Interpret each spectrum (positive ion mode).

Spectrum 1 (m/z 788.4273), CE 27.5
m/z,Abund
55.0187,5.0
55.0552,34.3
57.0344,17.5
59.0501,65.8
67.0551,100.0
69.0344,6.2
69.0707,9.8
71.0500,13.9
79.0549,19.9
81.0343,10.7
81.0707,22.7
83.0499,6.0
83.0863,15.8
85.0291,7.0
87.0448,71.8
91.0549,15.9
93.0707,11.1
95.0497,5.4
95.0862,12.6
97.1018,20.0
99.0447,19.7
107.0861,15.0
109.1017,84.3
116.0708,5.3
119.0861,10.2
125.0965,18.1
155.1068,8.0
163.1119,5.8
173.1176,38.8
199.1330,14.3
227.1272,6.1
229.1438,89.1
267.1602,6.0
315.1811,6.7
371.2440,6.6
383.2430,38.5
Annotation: Small ions: 173.1176 C9H17O3+, 163.1119 C11H15O+, 155.1068 C9H15O2+, 125.0965 C8H13O+, 119.0861 C9H11+, 116.0708 C5H10NO2+, 109.1017 C8H13+, 107.0861 C8H11+, 99.0447 C5H7O2+, 97.1018 C7H13+, 95.0862 C7H11+, 95.0497 C6H7O+, 93.0707 C7H9+, 91.0549 C7H7+, 87.0448 C4H7O2+, 85.0291 C4H5O2+, 83.0863 C6H11+, 83.0499 C5H7O+, 79.0549 C6H7+. Commonly read as 91.0549 (benzyl or tropylium), though other structures fit.

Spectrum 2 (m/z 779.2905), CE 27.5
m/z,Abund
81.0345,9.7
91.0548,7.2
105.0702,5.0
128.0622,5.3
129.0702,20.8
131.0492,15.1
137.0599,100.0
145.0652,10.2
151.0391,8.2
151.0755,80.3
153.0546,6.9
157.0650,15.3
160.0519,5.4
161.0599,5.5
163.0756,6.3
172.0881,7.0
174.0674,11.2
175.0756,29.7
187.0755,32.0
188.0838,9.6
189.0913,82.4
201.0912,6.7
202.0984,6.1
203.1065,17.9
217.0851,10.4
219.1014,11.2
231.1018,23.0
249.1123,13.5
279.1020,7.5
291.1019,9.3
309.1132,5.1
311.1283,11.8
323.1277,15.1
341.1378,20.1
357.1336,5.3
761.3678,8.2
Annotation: Small ions: 153.0546 C8H9O3+, 129.0702 C10H9+, 91.0548 C7H7+.

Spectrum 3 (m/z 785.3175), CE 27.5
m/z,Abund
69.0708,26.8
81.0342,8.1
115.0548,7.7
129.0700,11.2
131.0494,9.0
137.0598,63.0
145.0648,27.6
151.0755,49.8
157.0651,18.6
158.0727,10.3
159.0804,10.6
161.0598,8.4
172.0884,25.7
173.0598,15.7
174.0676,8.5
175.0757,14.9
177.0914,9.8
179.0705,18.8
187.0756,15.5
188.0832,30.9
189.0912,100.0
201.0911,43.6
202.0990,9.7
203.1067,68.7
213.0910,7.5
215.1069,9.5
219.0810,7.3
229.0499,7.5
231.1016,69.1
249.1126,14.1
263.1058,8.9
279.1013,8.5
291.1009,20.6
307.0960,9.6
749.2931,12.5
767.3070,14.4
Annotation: C44H49O13+; most likely C44H48O13 as [M+H]+. No structure assigned.
Annotated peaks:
- 69.0708 C5H9+
- 81.0342 C5H5O+
- 115.0548 C9H7+
- 129.0700 C10H9+
- 131.0494 C9H7O+
- 137.0598 C8H9O2+
- 145.0648 C10H9O+
- 151.0755 C9H11O2+
- 157.0651 C11H9O+
- 158.0727 C11H10O+•
- 159.0804 C11H11O+
- 161.0598 C10H9O2+
- 172.0884 C12H12O+•
- 173.0598 C11H9O2+
- 175.0757 C11H11O2+
- 177.0914 C11H13O2+
- 179.0705 C10H11O3+
- 187.0756 C12H11O2+
- 188.0832 C12H12O2+•
- 189.0912 C12H13O2+
- 201.0911 C13H13O2+
- 203.1067 C13H15O2+
- 213.0910 C14H13O2+
- 215.1069 C14H15O2+
- 219.0810 C16H11O+
- 229.0499 C13H9O4+
- 231.1016 C14H15O3+
- 249.1126 C14H17O4+
- 279.1013 C18H15O3+
- 767.3070 C44H47O12+ (H2O lost)

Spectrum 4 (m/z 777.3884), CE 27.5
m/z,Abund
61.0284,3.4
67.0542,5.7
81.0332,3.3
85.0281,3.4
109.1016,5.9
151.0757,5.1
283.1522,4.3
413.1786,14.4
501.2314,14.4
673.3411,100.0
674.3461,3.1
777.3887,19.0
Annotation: Ion formula probably C35H62NaO17+.
Annotated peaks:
- 67.0542 C5H7+
- 109.1016 C8H13+
- 151.0757 C9H11O2+
- 283.1522 C13H24NaO5+
- 413.1786 C18H30NaO9+
- 501.2314 C22H38NaO11+
- 673.3411 C31H54NaO14+
- 777.3887 C35H62NaO17+ (precursor)

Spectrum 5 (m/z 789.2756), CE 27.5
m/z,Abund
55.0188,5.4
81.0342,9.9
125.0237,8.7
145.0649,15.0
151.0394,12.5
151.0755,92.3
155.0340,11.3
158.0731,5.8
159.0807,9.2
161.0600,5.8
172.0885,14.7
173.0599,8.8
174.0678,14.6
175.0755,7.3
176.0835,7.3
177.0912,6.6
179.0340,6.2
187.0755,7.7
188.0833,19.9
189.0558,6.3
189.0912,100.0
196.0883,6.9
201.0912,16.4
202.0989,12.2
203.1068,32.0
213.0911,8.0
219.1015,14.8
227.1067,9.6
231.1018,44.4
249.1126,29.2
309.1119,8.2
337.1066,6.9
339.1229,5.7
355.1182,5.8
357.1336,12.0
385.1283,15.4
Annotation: Small ions: 125.0237 C6H5O3+, 81.0342 C5H5O+.

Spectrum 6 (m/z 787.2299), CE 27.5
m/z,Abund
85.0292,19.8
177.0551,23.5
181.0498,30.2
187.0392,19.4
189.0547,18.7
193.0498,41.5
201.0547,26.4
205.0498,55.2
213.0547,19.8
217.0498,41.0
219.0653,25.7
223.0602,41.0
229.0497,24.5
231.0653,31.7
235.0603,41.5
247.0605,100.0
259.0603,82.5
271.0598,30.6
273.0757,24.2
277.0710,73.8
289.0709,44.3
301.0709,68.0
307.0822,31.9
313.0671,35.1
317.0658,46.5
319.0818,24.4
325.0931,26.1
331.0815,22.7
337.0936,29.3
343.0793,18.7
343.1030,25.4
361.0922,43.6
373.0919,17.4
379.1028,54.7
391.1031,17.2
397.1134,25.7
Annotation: Ion formula probably C34H43O21+.
Annotated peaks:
- 85.0292 C4H5O2+
- 177.0551 C10H9O3+
- 181.0498 C9H9O4+
- 187.0392 C11H7O3+
- 189.0547 C11H9O3+
- 193.0498 C10H9O4+
- 201.0547 C12H9O3+
- 205.0498 C11H9O4+
- 213.0547 C13H9O3+
- 217.0498 C12H9O4+
- 219.0653 C12H11O4+
- 223.0602 C11H11O5+
- 229.0497 C13H9O4+
- 231.0653 C13H11O4+
- 235.0603 C12H11O5+
- 247.0605 C13H11O5+
- 259.0603 C14H11O5+
- 271.0598 C15H11O5+
- 273.0757 C15H13O5+
- 277.0710 C14H13O6+
- 289.0709 C15H13O6+
- 301.0709 C16H13O6+
- 307.0822 C15H15O7+
- 317.0658 C16H13O7+
- 319.0818 C16H15O7+
- 325.0931 C15H17O8+
- 331.0815 C17H15O7+
- 337.0936 C16H17O8+
- 343.1030 C15H19O9+
- 361.0922 C18H17O8+
- 373.0919 C19H17O8+
- 379.1028 C18H19O9+
- 391.1031 C19H19O9+
- 397.1134 C18H21O10+

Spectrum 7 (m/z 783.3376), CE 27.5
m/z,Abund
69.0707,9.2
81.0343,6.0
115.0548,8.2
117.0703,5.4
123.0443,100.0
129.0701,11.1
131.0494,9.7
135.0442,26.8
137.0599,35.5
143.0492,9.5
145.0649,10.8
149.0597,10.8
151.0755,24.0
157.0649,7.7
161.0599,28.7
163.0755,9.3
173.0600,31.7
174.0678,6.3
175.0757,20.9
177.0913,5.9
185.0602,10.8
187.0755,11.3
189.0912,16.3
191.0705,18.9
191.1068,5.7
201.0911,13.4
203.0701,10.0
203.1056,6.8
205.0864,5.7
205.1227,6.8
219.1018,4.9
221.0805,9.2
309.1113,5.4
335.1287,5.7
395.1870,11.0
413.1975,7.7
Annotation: Small ions: 129.0701 C10H9+, 123.0443 C7H7O2+, 117.0703 C9H9+, 115.0548 C9H7+.

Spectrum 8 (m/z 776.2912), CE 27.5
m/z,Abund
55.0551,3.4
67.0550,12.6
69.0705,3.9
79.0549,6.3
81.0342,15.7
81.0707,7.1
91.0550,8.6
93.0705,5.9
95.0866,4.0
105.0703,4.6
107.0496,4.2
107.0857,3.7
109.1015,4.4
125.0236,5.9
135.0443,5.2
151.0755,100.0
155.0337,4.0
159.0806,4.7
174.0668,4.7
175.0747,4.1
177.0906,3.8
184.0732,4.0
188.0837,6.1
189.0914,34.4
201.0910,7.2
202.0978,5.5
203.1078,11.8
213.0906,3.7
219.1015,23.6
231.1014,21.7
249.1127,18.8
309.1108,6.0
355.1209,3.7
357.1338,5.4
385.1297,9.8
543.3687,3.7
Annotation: Small ions: 125.0236 C6H5O3+, 93.0705 C7H9+, 91.0550 C7H7+, 81.0342 C5H5O+, 79.0549 C6H7+.

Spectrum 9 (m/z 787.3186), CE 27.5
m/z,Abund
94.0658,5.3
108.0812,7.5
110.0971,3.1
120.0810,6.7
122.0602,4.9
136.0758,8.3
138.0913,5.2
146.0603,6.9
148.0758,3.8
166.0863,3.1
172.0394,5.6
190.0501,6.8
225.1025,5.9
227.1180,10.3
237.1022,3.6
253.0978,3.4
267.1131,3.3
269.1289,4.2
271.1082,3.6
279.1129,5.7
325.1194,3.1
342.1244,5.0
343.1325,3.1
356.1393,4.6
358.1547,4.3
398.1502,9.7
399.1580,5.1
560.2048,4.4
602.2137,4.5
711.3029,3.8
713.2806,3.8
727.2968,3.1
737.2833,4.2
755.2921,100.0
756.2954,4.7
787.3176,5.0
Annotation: Mass differences fit CH4O to 755.2921. Small ions: 138.0913 C8H12NO+, 136.0758 C8H10NO+, 120.0810 C8H10N+, 108.0812 C7H10N+, 94.0658 C6H8N+.

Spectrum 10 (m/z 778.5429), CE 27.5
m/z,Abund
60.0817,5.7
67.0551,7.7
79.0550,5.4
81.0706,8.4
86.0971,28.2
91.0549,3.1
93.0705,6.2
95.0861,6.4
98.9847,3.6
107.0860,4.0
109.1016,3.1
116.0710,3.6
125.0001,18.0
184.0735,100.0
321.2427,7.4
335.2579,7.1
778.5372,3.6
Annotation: Small ions: 95.0861 C7H11+, 93.0705 C7H9+, 86.0971 C5H12N+, 81.0706 C6H9+, 79.0550 C6H7+.

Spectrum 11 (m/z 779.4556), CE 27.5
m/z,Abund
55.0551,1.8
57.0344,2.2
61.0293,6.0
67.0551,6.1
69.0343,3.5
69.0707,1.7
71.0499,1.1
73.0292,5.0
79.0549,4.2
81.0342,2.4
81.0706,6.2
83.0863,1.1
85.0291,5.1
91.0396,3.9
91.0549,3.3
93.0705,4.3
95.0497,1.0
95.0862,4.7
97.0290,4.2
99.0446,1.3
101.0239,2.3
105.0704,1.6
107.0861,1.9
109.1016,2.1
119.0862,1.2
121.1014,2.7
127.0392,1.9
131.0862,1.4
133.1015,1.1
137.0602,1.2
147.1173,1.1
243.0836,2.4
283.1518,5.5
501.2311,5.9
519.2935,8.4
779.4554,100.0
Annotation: C40H68NaO13+; most likely C40H68O13 as [M+Na]+. No structure assigned.
Annotated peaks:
- 55.0551 C4H7+
- 57.0344 C3H5O+
- 61.0293 C2H5O2+
- 67.0551 C5H7+
- 69.0343 C4H5O+
- 69.0707 C5H9+
- 71.0499 C4H7O+
- 73.0292 C3H5O2+
- 79.0549 C6H7+
- 81.0342 C5H5O+
- 81.0706 C6H9+
- 83.0863 C6H11+
- 85.0291 C4H5O2+
- 91.0396 C3H7O3+
- 91.0549 C7H7+
- 93.0705 C7H9+
- 95.0497 C6H7O+
- 95.0862 C7H11+
- 97.0290 C5H5O2+
- 99.0446 C5H7O2+
- 101.0239 C4H5O3+
- 105.0704 C8H9+
- 107.0861 C8H11+
- 109.1016 C8H13+
- 119.0862 C9H11+
- 121.1014 C9H13+
- 127.0392 C6H7O3+
- 131.0862 C10H11+
- 133.1015 C10H13+
- 137.0602 C8H9O2+
- 147.1173 C11H15+
- 243.0836 C9H16NaO6+
- 283.1518 C13H24NaO5+
- 501.2311 C22H38NaO11+
- 519.2935 C27H44NaO8+
- 779.4554 C40H68NaO13+ (precursor)

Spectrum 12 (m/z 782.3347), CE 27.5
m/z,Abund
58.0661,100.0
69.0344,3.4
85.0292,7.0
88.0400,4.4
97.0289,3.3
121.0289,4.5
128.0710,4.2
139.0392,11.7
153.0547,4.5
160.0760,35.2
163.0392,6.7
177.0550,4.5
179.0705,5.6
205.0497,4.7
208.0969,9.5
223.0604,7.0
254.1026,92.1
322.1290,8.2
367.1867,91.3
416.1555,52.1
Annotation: Small ions: 139.0392 C7H7O3+, 85.0292 C4H5O2+.

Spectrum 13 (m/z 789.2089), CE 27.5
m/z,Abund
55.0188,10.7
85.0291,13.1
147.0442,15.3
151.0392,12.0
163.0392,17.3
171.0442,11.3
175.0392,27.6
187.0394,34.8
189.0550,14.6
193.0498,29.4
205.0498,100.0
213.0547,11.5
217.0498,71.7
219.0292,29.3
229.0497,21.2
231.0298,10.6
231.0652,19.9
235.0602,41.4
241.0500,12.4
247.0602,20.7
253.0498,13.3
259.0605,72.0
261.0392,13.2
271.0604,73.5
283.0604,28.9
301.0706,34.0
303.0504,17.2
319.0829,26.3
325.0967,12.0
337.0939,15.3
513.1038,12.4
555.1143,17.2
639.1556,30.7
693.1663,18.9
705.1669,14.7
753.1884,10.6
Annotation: Ion formula probably C33H41O22+.
Annotated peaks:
- 55.0188 C3H3O+
- 85.0291 C4H5O2+
- 147.0442 C9H7O2+
- 151.0392 C8H7O3+
- 163.0392 C9H7O3+
- 171.0442 C11H7O2+
- 175.0392 C10H7O3+
- 187.0394 C11H7O3+
- 189.0550 C11H9O3+
- 193.0498 C10H9O4+
- 205.0498 C11H9O4+
- 213.0547 C13H9O3+
- 217.0498 C12H9O4+
- 219.0292 C11H7O5+
- 229.0497 C13H9O4+
- 231.0298 C12H7O5+
- 231.0652 C13H11O4+
- 235.0602 C12H11O5+
- 241.0500 C14H9O4+
- 247.0602 C13H11O5+
- 253.0498 C15H9O4+
- 259.0605 C14H11O5+
- 261.0392 C13H9O6+
- 271.0604 C15H11O5+
- 283.0604 C16H11O5+
- 301.0706 C16H13O6+
- 303.0504 C15H11O7+
- 319.0829 C16H15O7+
- 639.1556 C28H31O17+
- 693.1663 C31H33O18+ (C2H8O4 lost)
- 705.1669 C32H33O18+ (CH8O4 lost)
- 753.1884 C33H37O20+ (2 H2O lost)

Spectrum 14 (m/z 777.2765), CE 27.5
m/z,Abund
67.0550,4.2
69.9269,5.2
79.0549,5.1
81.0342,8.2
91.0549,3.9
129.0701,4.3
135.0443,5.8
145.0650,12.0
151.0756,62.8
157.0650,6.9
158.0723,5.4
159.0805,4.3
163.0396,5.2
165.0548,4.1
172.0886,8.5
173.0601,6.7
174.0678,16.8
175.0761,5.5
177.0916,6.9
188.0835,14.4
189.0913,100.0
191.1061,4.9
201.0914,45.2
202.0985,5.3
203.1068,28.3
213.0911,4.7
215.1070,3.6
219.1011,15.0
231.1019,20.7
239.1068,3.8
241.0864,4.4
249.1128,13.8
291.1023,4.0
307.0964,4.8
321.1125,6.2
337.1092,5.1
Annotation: Ion formula probably C41H45O15+.
Annotated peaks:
- 67.0550 C5H7+
- 79.0549 C6H7+
- 81.0342 C5H5O+
- 129.0701 C10H9+
- 135.0443 C8H7O2+
- 145.0650 C10H9O+
- 151.0756 C9H11O2+
- 157.0650 C11H9O+
- 159.0805 C11H11O+
- 163.0396 C9H7O3+
- 165.0548 C9H9O3+
- 173.0601 C11H9O2+
- 174.0678 C11H10O2+•
- 175.0761 C11H11O2+
- 177.0916 C11H13O2+
- 188.0835 C12H12O2+•
- 189.0913 C12H13O2+
- 201.0914 C13H13O2+
- 203.1068 C13H15O2+
- 213.0911 C14H13O2+
- 231.1019 C14H15O3+
- 241.0864 C15H13O3+
- 249.1128 C14H17O4+
- 291.1023 C19H15O3+
- 307.0964 C19H15O4+
- 321.1125 C20H17O4+

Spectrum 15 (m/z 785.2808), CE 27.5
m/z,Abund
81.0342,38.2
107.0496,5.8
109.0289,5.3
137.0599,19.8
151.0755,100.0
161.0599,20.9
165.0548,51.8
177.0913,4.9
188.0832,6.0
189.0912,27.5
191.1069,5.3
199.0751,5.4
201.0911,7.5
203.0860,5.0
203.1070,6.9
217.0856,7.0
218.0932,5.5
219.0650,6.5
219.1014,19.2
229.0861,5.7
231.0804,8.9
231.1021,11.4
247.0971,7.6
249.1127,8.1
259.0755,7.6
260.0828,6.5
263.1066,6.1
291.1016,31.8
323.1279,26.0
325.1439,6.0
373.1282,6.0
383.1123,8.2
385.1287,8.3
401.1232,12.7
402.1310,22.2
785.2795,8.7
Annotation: Small ions: 109.0289 C6H5O2+, 107.0496 C7H7O+, 81.0342 C5H5O+.

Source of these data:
Species named by the depositors: Zanthoxylum armatum
Instrument: Q Exactive
Study: Reference metabolome of Zanthoxylum armatum, several tissues, redundant spectra removed
